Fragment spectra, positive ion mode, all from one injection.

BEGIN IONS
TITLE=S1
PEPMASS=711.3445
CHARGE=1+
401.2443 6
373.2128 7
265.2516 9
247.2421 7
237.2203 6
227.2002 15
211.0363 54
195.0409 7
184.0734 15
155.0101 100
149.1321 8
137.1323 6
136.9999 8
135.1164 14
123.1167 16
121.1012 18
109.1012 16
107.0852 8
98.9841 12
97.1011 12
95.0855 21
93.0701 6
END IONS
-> Fragments with one fitting formula: 149.1321 C11H17+, 137.1323 C10H17+, 135.1164 C10H15+, 123.1167 C9H15+, 121.1012 C9H13+, 109.1012 C8H13+, 107.0852 C8H11+, 97.1011 C7H13+, 95.0855 C7H11+, 93.0701 C7H9+. Retention 44.3 min.

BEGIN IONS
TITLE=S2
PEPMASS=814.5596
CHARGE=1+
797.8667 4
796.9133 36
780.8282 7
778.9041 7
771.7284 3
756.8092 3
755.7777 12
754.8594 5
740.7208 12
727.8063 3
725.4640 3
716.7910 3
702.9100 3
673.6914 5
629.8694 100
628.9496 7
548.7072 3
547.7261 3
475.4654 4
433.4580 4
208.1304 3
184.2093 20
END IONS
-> Ion formula probably C44H81NO10P+. This ion alone may not settle the call. Much of the strong signal is not assigned to this ion. Retention 44.3 min.

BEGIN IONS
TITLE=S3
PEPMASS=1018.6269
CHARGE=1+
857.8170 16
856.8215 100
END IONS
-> Ion formula probably C50H93NNaO18+. A better scan would help confirm this. Retention 44.4 min.

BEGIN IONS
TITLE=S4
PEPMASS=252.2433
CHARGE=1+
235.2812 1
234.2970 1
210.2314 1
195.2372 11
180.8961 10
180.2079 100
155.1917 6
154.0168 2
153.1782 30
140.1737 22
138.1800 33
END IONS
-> The ion is C15H30N3+. A better scan would help confirm this. Much of the strong signal is not assigned to this ion. Retention 44.4 min.

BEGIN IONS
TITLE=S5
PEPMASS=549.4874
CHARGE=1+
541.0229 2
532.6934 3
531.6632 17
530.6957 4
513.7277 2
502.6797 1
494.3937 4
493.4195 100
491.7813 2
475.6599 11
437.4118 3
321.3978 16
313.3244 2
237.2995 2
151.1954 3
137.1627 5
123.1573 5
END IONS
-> The ion is C35H65O4+. A better scan would help confirm this. Much of the strong signal is not assigned to this ion. Retention 44.4 min.

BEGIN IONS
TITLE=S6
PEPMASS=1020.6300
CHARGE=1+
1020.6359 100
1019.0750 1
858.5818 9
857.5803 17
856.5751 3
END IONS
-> Ion formula probably C50H93NNaO18+. What was isolated is the M+2 isotope of that ion. Retention 44.5 min.

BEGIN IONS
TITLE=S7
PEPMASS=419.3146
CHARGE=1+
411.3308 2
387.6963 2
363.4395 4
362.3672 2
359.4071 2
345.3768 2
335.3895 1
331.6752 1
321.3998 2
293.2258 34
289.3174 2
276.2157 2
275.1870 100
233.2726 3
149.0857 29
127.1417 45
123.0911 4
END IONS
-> The ion is C26H43O4+. A better scan would help confirm this. Much of the strong signal is not assigned to this ion. Retention 44.6 min.

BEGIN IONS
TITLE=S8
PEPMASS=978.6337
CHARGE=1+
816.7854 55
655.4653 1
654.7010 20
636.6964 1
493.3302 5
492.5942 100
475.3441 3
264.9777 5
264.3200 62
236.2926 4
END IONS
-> The ion is C50H92NO17+. A better scan would help confirm this. Much of the strong signal is not assigned to this ion. Retention 44.6 min.

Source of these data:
Organism or sample type: Homo sapiens
MS platform: LTQ Orbitrap Velos
Method: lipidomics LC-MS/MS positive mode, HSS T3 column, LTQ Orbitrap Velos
Time: 48 h
Treatment: icMERS-CoV infection
Material: primary human airway epithelial cells
Data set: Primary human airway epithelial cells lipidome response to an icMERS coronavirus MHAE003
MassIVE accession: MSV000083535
